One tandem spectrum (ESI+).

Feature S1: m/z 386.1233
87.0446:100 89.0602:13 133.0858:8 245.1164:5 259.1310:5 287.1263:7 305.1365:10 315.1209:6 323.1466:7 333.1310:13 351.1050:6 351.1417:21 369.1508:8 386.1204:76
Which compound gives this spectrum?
By mass alone: 133.0858 C6H13O3+, 89.0602 C4H9O2+, 87.0446 C4H7O2+. Formula: undetermined. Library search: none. Observed at 4.3 min.

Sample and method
Source given for the study: environmental samples
Mass spectrometer: Q Exactive
Study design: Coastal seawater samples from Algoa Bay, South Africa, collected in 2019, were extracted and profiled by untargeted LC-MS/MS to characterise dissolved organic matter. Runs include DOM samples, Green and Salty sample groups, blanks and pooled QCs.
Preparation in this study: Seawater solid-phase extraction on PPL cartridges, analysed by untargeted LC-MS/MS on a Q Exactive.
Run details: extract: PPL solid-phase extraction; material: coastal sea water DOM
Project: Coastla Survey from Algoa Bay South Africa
